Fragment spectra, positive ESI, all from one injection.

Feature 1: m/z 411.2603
70.065:28[C4H8N+] 72.081:8[C4H10N+] 116.071:10[C5H10NO2+] 171.149:5[C9H19N2O+] 199.144:2 213.124:100[C10H17N2O3+]
Result: [M+H]+ of C20H34N4O5; probably CC(C)C(N)C(=O)NC(C(=O)N1CCCC1C(=O)N1CCCC1C(=O)O)C(C)C or a near isomer. Likely class: Polypeptides. RT = 254 s.
Candidates for C20H34N4O5 [M+H]+, with the chance of each: CC(C)C(N)C(=O)NC(C(=O)N1CCCC1C(=O)N1CCCC1C(=O)O)C(C)C, p=0.76; something else, p=0.24

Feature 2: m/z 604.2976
116.071:25[C5H10NO2+] 136.076:46[C8H10NO+] 137.079:20 169.134:36[C9H17N2O+] 170.137:21 197.129:25[C10H17N2O2+] 227.103:31[C10H15N2O4+] 228.106:20 233.129:24[C13H17N2O2+] 234.132:21 261.124:30[C14H17N2O3+] 262.127:27 326.172:20[C15H24N3O5+] 327.175:23[C24H23O+] 328.177:20[C17H22N5O2+] 362.198:19 490.238:38 491.241:100[C28H33N3O5+•]
Result: [M+H]+ of C29H41N5O9; probably beta-casochemotide-1, CC(C)C(NC(=O)C1CCCN1C(=O)C(N)Cc1ccc(O)cc1)C(=O)NC(CCC(=O)O)C(=O)N1CCCC1C(=O)O or a near isomer. Likely class: Polypeptides. RT = 255 s.
Candidates for C29H41N5O9 [M+H]+, with the chance of each: beta-casochemotide-1, CC(C)C(NC(=O)C1CCCN1C(=O)C(N)Cc1ccc(O)cc1)C(=O)NC(CCC(=O)O)C(=O)N1CCCC1C(=O)O, p=0.72; something else, p=0.28

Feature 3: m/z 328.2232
69.070:3 70.065:27[C4H8N+] 72.081:48[C4H10N+] 86.096:83[C5H12N+] 116.071:100[C5H10NO2+] 185.165:84[C10H21N2O+] 213.160:32[C11H21N2O2+] 229.155:2
Result: Tentatively Leu-Val-Pro, CC(C)CC(N)C(=O)NC(C(=O)N1CCCC1C(=O)O)C(C)C or a related isomer (C16H29N3O4, [M+H]+). Likely class: Carboxylic acids and derivatives. RT = 256 s.
Candidates for C16H29N3O4 [M+H]+, with the chance of each: Ile-Val-Pro, CCC(C)C(N)C(=O)NC(C(=O)N1CCCC1C(=O)O)C(C)C, p=0.10; Val-Ile-Pro, CCC(C)C(NC(=O)C(N)C(C)C)C(=O)N1CCCC1C(=O)O, p=0.08; Leu-Val-Pro, CC(C)CC(N)C(=O)NC(C(=O)N1CCCC1C(=O)O)C(C)C, p=0.06; Val-Leu-Pro, CC(C)CC(NC(=O)C(N)C(C)C)C(=O)N1CCCC1C(=O)O, p=0.04; something else, p=0.72

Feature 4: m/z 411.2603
70.065:37[C4H8N+] 72.081:10[C4H10N+] 116.071:13[C5H10NO2+] 169.134:1 171.149:6[C9H19N2O+] 197.129:1 199.144:2 213.124:100[C10H17N2O3+] 215.139:3
Result: [M+H]+ of C20H34N4O5; probably CC(C)C(N)C(=O)NC(C(=O)N1CCCC1C(=O)N1CCCC1C(=O)O)C(C)C or a near isomer. RT = 257 s.
Candidates for C20H34N4O5 [M+H]+, with the chance of each: CC(C)C(N)C(=O)NC(C(=O)N1CCCC1C(=O)N1CCCC1C(=O)O)C(C)C, p=0.76; something else, p=0.24

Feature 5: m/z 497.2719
70.065:48[C4H8N+] 71.069:8 86.096:5[C5H12N+] 127.087:20[C6H11N2O+] 128.090:7 133.061:5[C4H9N2O3+] 155.082:14[C7H11N2O2+] 156.085:7 213.087:6 214.091:4 229.155:4 230.114:100[C9H16N3O4+] 231.117:61[C18H15+] 240.171:2 269.169:3 300.156:4[C13H22N3O5+] 344.202:2 366.222:2
Result: Tentatively CCC(C)C(NC(=O)C1CCCN1C(=O)CN)C(=O)N1CCCC1C(=O)NC(CC(N)=O)C(=O)O or a related isomer (C22H36N6O7, [M+H]+). Likely class: Polypeptides. RT = 258 s.
Candidates for C22H36N6O7 [M+H]+, with the chance of each: CCC(C)C(NC(=O)C1CCCN1C(=O)CN)C(=O)N1CCCC1C(=O)NC(CC(N)=O)C(=O)O, p=0.30; CC(C)CC(NC(=O)C1CCCN1C(=O)CN)C(=O)N1CCCC1C(=O)NC(CC(N)=O)C(=O)O (in silico), p=0.10; something else, p=0.60

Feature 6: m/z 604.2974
116.071:11[C5H10NO2+] 136.076:23[C8H10NO+] 169.134:20[C9H17N2O+] 197.129:13[C10H17N2O2+] 201.124:2 227.103:20[C10H15N2O4+] 229.119:4[C10H17N2O4+] 233.129:16[C13H17N2O2+] 245.114:4[C10H17N2O5+] 261.124:23[C14H17N2O3+] 326.171:21[C15H24N3O5+] 342.182:7[C19H24N3O3+] 344.182:2[C15H26N3O6+] 360.192:14[C19H26N3O4+] 441.235:8[C20H33N4O7+] 461.240:7 489.235:50[C24H33N4O7+] 604.298:100[C29H42N5O9+ (precursor)]
Result: [M+H]+ of C29H41N5O9; probably beta-casochemotide-1, CC(C)C(NC(=O)C1CCCN1C(=O)C(N)Cc1ccc(O)cc1)C(=O)NC(CCC(=O)O)C(=O)N1CCCC1C(=O)O or a near isomer. RT = 258 s.
Candidates for C29H41N5O9 [M+H]+, with the chance of each: beta-casochemotide-1, CC(C)C(NC(=O)C1CCCN1C(=O)C(N)Cc1ccc(O)cc1)C(=O)NC(CCC(=O)O)C(=O)N1CCCC1C(=O)O, p=0.79; something else, p=0.21

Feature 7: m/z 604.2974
116.071:21[C5H10NO2+] 136.076:44[C8H10NO+] 137.079:14 169.134:35[C9H17N2O+] 170.137:15 197.129:25[C10H17N2O2+] 227.103:30[C10H15N2O4+] 228.106:14 233.129:24[C13H17N2O2+] 234.132:19 261.124:31[C14H17N2O3+] 262.127:26 326.171:25[C15H24N3O5+] 327.175:27 361.195:22 462.243:15[C20H36N3O9+] 489.235:19[C24H33N4O7+] 490.238:100
Result: The ion is C29H42N5O9+. Likely class: Polypeptides. RT = 258 s

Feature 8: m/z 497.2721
70.065:28[C4H8N+] 72.081:8[C4H10N+] 127.087:8[C6H11N2O+] 129.102:6[C6H13N2O+] 155.082:34[C7H11N2O2+] 157.097:4 175.108:6[C7H15N2O3+] 226.155:7[C11H20N3O2+] 230.114:4 231.117:3 232.118:2 232.130:4 254.150:22[C12H20N3O3+] 325.187:3 329.182:100[C14H25N4O5+] 396.261:3 400.219:2 424.256:10[C20H34N5O5+ (C2H3NO2 lost)]
Result: Best ion formula, uncertain: C22H37N6O7+. RT = 259 s

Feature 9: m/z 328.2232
69.070:3 70.065:24[C4H8N+] 72.081:45[C4H10N+] 86.096:76[C5H12N+] 116.070:100[C5H10NO2+] 185.165:80[C10H21N2O+] 213.160:26[C11H21N2O2+] 229.155:2
Result: Tentatively Leu-Val-Pro, CC(C)CC(N)C(=O)NC(C(=O)N1CCCC1C(=O)O)C(C)C or a related isomer (C16H29N3O4, [M+H]+). Likely class: Carboxylic acids and derivatives. RT = 259 s.
Candidates for C16H29N3O4 [M+H]+, with the chance of each: Ile-Val-Pro, CCC(C)C(N)C(=O)NC(C(=O)N1CCCC1C(=O)O)C(C)C, p=0.10; Val-Ile-Pro, CCC(C)C(NC(=O)C(N)C(C)C)C(=O)N1CCCC1C(=O)O, p=0.08; Leu-Val-Pro, CC(C)CC(N)C(=O)NC(C(=O)N1CCCC1C(=O)O)C(C)C, p=0.06; Val-Leu-Pro, CC(C)CC(NC(=O)C(N)C(C)C)C(=O)N1CCCC1C(=O)O, p=0.04; something else, p=0.72

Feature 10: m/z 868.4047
195.113:22[C10H15N2O2+] 227.103:27 278.114:13 296.125:31 296.161:27 324.156:87 340.188:10[C17H22N7O+] 393.178:15[C19H21N8O2+] 409.245:21[C21H29N8O+] 437.240:31 522.221:83 551.284:29 607.310:22 635.305:68 653.315:10 670.342:100 850.396:43[C37H56N9O14+ (H2O lost)] 851.380:19[C37H55N8O15+ (NH3 lost)]
Result: Best ion formula, uncertain: C37H58N9O15+. RT = 260 s

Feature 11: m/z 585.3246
84.044:7[C4H6NO+] 101.071:13[C4H9N2O+] 115.087:10[C5H11N2O+] 148.061:8 169.134:8[C9H17N2O+] 196.145:4[C10H18N3O+] 197.129:12[C10H17N2O2+] 198.124:6[C9H16N3O2+] 226.119:33[C10H16N3O3+] 307.177:5[C15H23N4O3+] 325.188:11[C15H25N4O4+] 339.203:12 371.193:7[C18H29NO7+•] 389.204:5[C18H31NO8+•] 410.277:4 438.272:13 486.257:21 585.326:100[C26H45N6O9+ (precursor)]
Result: Tentatively CC(C)CC(NC(=O)C(CCC(N)=O)NC(=O)C1CCCN1C(=O)C(N)C(C)C)C(=O)NC(CCC(=O)O)C(=O)O or a related isomer (C26H44N6O9, [M+H]+). Likely class: Polypeptides. RT = 260 s.
Candidates for C26H44N6O9 [M+H]+, with the chance of each: CC(C)CC(NC(=O)C(CCC(N)=O)NC(=O)C1CCCN1C(=O)C(N)C(C)C)C(=O)NC(CCC(=O)O)C(=O)O, p=0.22; CCC(C)C(NC(=O)C(CCC(N)=O)NC(=O)C1CCCN1C(=O)C(N)C(C)C)C(=O)NC(CCC(=O)O)C(=O)O (in silico), p=0.04; something else, p=0.74

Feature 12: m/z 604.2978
84.044:1 116.071:8[C5H10NO2+] 119.049:2[C8H7O+] 136.076:17[C8H10NO+] 169.134:12[C9H17N2O+] 197.129:4[C10H17N2O2+] 227.103:8[C10H15N2O4+] 229.119:2[C10H17N2O4+] 233.129:6[C13H17N2O2+] 245.114:2 261.124:9[C14H17N2O3+] 326.172:8 342.182:2 360.193:10[C21H28O5+•] 441.235:4[C20H33N4O7+] 461.241:4 489.235:40 604.299:100[C29H42N5O9+ (precursor)]
Result: [M+H]+ of C29H41N5O9; probably beta-casochemotide-1, CC(C)C(NC(=O)C1CCCN1C(=O)C(N)Cc1ccc(O)cc1)C(=O)NC(CCC(=O)O)C(=O)N1CCCC1C(=O)O or a near isomer. Likely class: Polypeptides. RT = 261 s.
Candidates for C29H41N5O9 [M+H]+, with the chance of each: beta-casochemotide-1, CC(C)C(NC(=O)C1CCCN1C(=O)C(N)Cc1ccc(O)cc1)C(=O)NC(CCC(=O)O)C(=O)N1CCCC1C(=O)O, p=0.78; something else, p=0.22

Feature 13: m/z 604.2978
116.070:19[C5H10NO2+] 136.076:32[C8H10NO+] 137.079:12 169.133:30[C9H17N2O+] 170.137:12 197.128:19[C10H17N2O2+] 227.103:27[C10H15N2O4+] 233.128:19[C13H17N2O2+] 261.123:23[C14H17N2O3+] 262.127:19 326.171:23[C15H24N3O5+] 327.175:18 360.193:10 361.194:14 442.237:14[C27H30N4O2+•] 462.244:11[C20H36N3O9+] 489.234:18[C24H33N4O7+] 490.238:100
Result: The ion is C29H42N5O9+. Likely class: Polypeptides. RT = 262 s

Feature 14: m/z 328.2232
69.070:4 70.065:30[C4H8N+] 72.081:50[C4H10N+] 86.096:83[C5H12N+] 116.071:100[C5H10NO2+] 144.081:7[C10H10N+] 185.165:76[C10H21N2O+] 213.160:28[C11H21N2O2+] 215.139:2 229.155:4[C11H21N2O3+ (C5H9NO lost)]
Result: Tentatively Leu-Val-Pro, CC(C)CC(N)C(=O)NC(C(=O)N1CCCC1C(=O)O)C(C)C or a related isomer (C16H29N3O4, [M+H]+). Likely class: Carboxylic acids and derivatives. RT = 262 s.
Candidates for C16H29N3O4 [M+H]+, with the chance of each: Ile-Val-Pro, CCC(C)C(N)C(=O)NC(C(=O)N1CCCC1C(=O)O)C(C)C, p=0.10; Val-Ile-Pro, CCC(C)C(NC(=O)C(N)C(C)C)C(=O)N1CCCC1C(=O)O, p=0.08; Leu-Val-Pro, CC(C)CC(N)C(=O)NC(C(=O)N1CCCC1C(=O)O)C(C)C, p=0.06; Val-Leu-Pro, CC(C)CC(NC(=O)C(N)C(C)C)C(=O)N1CCCC1C(=O)O, p=0.04; something else, p=0.72

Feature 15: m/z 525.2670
70.065:25[C4H8N+] 84.081:6[C5H10N+] 86.096:5[C5H12N+] 98.060:3 126.055:2 129.102:8[C6H13N2O+] 130.086:5[C6H12NO2+] 147.113:11[C6H15N2O2+] 157.134:5[C8H17N2O+] 185.129:2 195.113:3 213.124:2 226.155:5[C11H20N3O2+] 244.129:3 244.166:29[C11H22N3O3+] 282.182:1 323.208:4[C16H27N4O3+] 341.219:100[C18H31NO5+•]
Result: Ion C23H37N6O8+, likely [M+H]+ of C23H36N6O8; structure open. Likely class: Polypeptides. A better scan would help confirm this. RT = 263 s.
Candidates for C23H36N6O8 [M+H]+, with the chance of each: CC(C)CC(NC(=O)CNC(=O)C1CCC(=O)N1)C(=O)N1CCCC1C(=O)NC(CCC(N)=O)C(=O)O (in silico), p=0.07; CCC(C)C(NC(=O)CNC(=O)C1CCC(=O)N1)C(=O)N1CCCC1C(=O)NC(CCC(N)=O)C(=O)O (in silico), p=0.04; something else, p=0.89

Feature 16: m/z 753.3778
115.087:23[C5H11N2O+] 198.124:7[C9H16N3O2+] 226.119:61[C10H16N3O3+] 227.122:23 355.162:51 356.165:34[C24H22NO2+] 396.225:8[C18H30N5O5+] 397.228:9[C27H29N2O+] 454.230:7[C20H32N5O7+] 455.234:7[C17H35N4O10+] 456.217:14 472.241:68[C20H34N5O8+] 473.244:100 507.257:11[C23H35N6O7+] 508.260:24 636.299:13 637.302:69 736.370:8
Result: Ion C33H53N8O12+, likely [M+H]+ of C33H52N8O12; structure open. RT = 266 s

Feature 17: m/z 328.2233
69.070:3 70.065:52[C4H8N+] 72.081:51[C4H10N+] 86.096:83[C5H12N+] 116.071:100[C5H10NO2+] 169.134:2 183.150:2 185.165:79[C10H21N2O+] 197.129:2 211.144:1 213.160:27[C11H21N2O2+] 215.139:21[C10H19N2O3+] 229.155:19[C11H21N2O3+ (C5H9NO lost)] 328.224:5[C16H30N3O4+ (precursor)]
Result: Tentatively Leu-Val-Pro, CC(C)CC(N)C(=O)NC(C(=O)N1CCCC1C(=O)O)C(C)C or a related isomer (C16H29N3O4, [M+H]+). Likely class: Carboxylic acids and derivatives. RT = 266 s.
Candidates for C16H29N3O4 [M+H]+, with the chance of each: Ile-Val-Pro, CCC(C)C(N)C(=O)NC(C(=O)N1CCCC1C(=O)O)C(C)C, p=0.14; Leu-Val-Pro, CC(C)CC(N)C(=O)NC(C(=O)N1CCCC1C(=O)O)C(C)C, p=0.06; Val-Ile-Pro, CCC(C)C(NC(=O)C(N)C(C)C)C(=O)N1CCCC1C(=O)O, p=0.06; something else, p=0.74

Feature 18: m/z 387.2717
70.065:28[C4H8N+] 72.081:4[C4H10N+] 86.096:2[C5H12N+] 112.087:11[C5H10N3+] 140.082:3[C6H10N3O+] 157.109:6[C6H13N4O+] 169.134:6[C9H17N2O+] 175.119:2[C6H15N4O2+] 197.129:2[C10H17N2O2+] 211.156:15[C10H19N4O+] 225.171:3[C11H21N4O+] 228.182:4[C10H22N5O+] 256.177:3[C11H22N5O2+] 257.161:6[C11H21N4O3+] 274.188:13[C11H24N5O3+] 288.203:2[C12H26N5O3+ (C5H9NO lost)] 370.246:8[C17H32N5O4+ (NH3 lost)] 387.272:100[C17H35N6O4+ (precursor)]
Result: Tentatively Arg-Val-Ile, CCC(C)C(NC(=O)C(NC(=O)C(N)CCCN=C(N)N)C(C)C)C(=O)O or a related isomer (C17H34N6O4, [M+H]+). Likely class: Polypeptides. RT = 267 s.
Candidates for C17H34N6O4 [M+H]+, with the chance of each: Arg-Val-Ile, CCC(C)C(NC(=O)C(NC(=O)C(N)CCCN=C(N)N)C(C)C)C(=O)O, p=0.17; Arg-Val-Leu, CC(C)CC(NC(=O)C(NC(=O)C(N)CCCN=C(N)N)C(C)C)C(=O)O, p=0.05; something else, p=0.78

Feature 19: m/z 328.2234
69.070:3 70.065:100[C4H8N+] 72.081:46[C4H10N+] 86.096:67[C5H12N+] 98.060:1 116.071:78[C5H10NO2+] 132.102:2 169.134:31[C9H17N2O+] 183.149:4[C10H19N2O+] 185.165:58[C10H21N2O+] 197.092:1 197.129:20[C10H17N2O2+] 211.144:4 213.160:20[C11H21N2O2+] 215.139:33[C10H19N2O3+] 229.155:44[C11H21N2O3+ (C5H9NO lost)] 231.171:3 328.223:13[C16H30N3O4+ (precursor)]
Result: Tentatively Leu-Val-Pro, CC(C)CC(N)C(=O)NC(C(=O)N1CCCC1C(=O)O)C(C)C or a related isomer (C16H29N3O4, [M+H]+). RT = 269 s.
Candidates for C16H29N3O4 [M+H]+, with the chance of each: Ile-Val-Pro, CCC(C)C(N)C(=O)NC(C(=O)N1CCCC1C(=O)O)C(C)C, p=0.14; Leu-Val-Pro, CC(C)CC(N)C(=O)NC(C(=O)N1CCCC1C(=O)O)C(C)C, p=0.06; Val-Ile-Pro, CCC(C)C(NC(=O)C(N)C(C)C)C(=O)N1CCCC1C(=O)O, p=0.06; something else, p=0.74

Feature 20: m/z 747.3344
86.097:28[C5H12N+] 171.078:100 172.081:25 203.104:67[C9H11N6+] 219.081:44[C11H13N3S+•] 247.077:67 248.080:31 317.148:87 318.114:69[C8H20N3O10+] 318.151:48 319.117:40 416.134:29 432.202:35 501.224:26 528.217:31 529.220:90 545.243:34 546.246:89
Result: Ion C30H51N8O12S+, likely [M+H]+ of C30H50N8O12S; structure open. A better scan would help confirm this. RT = 271 s

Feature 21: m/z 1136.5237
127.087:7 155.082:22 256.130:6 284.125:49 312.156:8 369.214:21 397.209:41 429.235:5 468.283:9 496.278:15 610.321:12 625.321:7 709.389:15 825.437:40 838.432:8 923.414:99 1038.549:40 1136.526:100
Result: Fragments with one fitting formula: 155.082 C7H11N2O2+, 127.087 C6H11N2O+. RT = 271 s

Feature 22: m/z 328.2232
70.065:100[C4H8N+] 72.081:20[C4H10N+] 86.096:20[C5H12N+] 116.071:22[C5H10NO2+] 132.102:1 169.134:59[C9H17N2O+] 183.149:15[C10H19N2O+] 185.165:16[C10H21N2O+] 197.129:37[C10H17N2O2+] 211.144:8[C11H19N2O2+] 213.160:6[C11H21N2O2+] 215.139:8[C10H19N2O3+] 229.155:39[C11H21N2O3+ (C5H9NO lost)] 231.171:8[C11H23N2O3+ (C5H7NO lost)] 328.223:17[C16H30N3O4+ (precursor)]
Result: Tentatively Diprotin B, CC(C)CC(NC(=O)C1CCCN1C(=O)C(N)C(C)C)C(=O)O or a related isomer (C16H29N3O4, [M+H]+). Likely class: Carboxylic acids and derivatives. RT = 272 s.
Candidates for C16H29N3O4 [M+H]+, with the chance of each: Diprotin B, CC(C)CC(NC(=O)C1CCCN1C(=O)C(N)C(C)C)C(=O)O, p=0.30; CCC(C)C(NC(=O)C1CCCN1C(=O)C(N)C(C)C)C(=O)O, p=0.11; something else, p=0.59

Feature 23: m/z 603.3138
84.044:2 98.060:3 119.049:1 130.050:9[C5H8NO3+] 136.076:14[C8H10NO+] 147.077:24[C5H11N2O3+] 169.134:12[C9H17N2O+] 197.129:17[C10H17N2O2+] 227.103:6 233.129:7[C13H17N2O2+] 244.130:100[C10H18N3O4+] 261.124:6[C14H17N2O3+] 342.182:2 360.193:5 407.193:14 457.245:2 504.246:5 603.315:97[C29H43N6O8+ (precursor)]
Result: [M+H]+ of C29H42N6O8; probably CC(C)C(N)C(=O)N1CCCC1C(=O)NC(Cc1ccc(O)cc1)C(=O)N1CCCC1C(=O)NC(CCC(N)=O)C(=O)O or a near isomer. Likely class: Polypeptides. RT = 275 s.
Candidates for C29H42N6O8 [M+H]+, with the chance of each: CC(C)C(N)C(=O)N1CCCC1C(=O)NC(Cc1ccc(O)cc1)C(=O)N1CCCC1C(=O)NC(CCC(N)=O)C(=O)O, p=0.78; something else, p=0.22

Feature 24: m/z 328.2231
70.065:68[C4H8N+] 72.081:16[C4H10N+] 86.096:8[C5H12N+] 98.060:2 116.071:8[C5H10NO2+] 132.102:1 169.134:12[C9H17N2O+] 183.149:2 185.165:6[C10H21N2O+] 197.129:14[C10H17N2O2+] 213.160:2 215.139:1 229.155:100[C11H21N2O3+ (C5H9NO lost)] 328.223:16[C16H30N3O4+ (precursor)]
Result: Tentatively Diprotin B, CC(C)CC(NC(=O)C1CCCN1C(=O)C(N)C(C)C)C(=O)O or a related isomer (C16H29N3O4, [M+H]+). RT = 275 s.
Candidates for C16H29N3O4 [M+H]+, with the chance of each: Diprotin B, CC(C)CC(NC(=O)C1CCCN1C(=O)C(N)C(C)C)C(=O)O, p=0.30; CCC(C)C(NC(=O)C1CCCN1C(=O)C(N)C(C)C)C(=O)O, p=0.11; something else, p=0.59

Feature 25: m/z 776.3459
136.076:22[C8H10NO+] 159.077:23[C6H11N2O3+] 197.129:24[C10H17N2O2+] 198.132:8 203.103:100 204.106:27 225.124:14[C11H17N2O3+] 340.151:14 341.154:10[C24H21O2+] 366.166:16 367.170:14[C26H23O2+] 383.193:15 384.196:14[C26H26NO2+] 411.188:86 412.191:84 547.260:23[C23H39N4O11+] 574.252:13 575.255:42[C24H39N4O12+]
Result: Ion C35H50N7O13+, likely [M+H]+ of C35H49N7O13; structure open. RT = 276 s

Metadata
Source: Bifidobacterium longum
Mass spectrometer: Orbitrap Fusion Lumos
Study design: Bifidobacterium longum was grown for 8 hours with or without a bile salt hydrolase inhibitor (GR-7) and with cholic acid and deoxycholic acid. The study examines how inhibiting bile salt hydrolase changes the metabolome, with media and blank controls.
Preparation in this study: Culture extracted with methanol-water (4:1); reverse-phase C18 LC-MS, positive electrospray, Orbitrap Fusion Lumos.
Treatment: cholic acid and deoxycholic acid without GR-7
Method: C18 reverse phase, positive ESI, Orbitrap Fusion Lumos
Extract: methanol-water (4:1)
Time: 8 hours
Material: culture
Study: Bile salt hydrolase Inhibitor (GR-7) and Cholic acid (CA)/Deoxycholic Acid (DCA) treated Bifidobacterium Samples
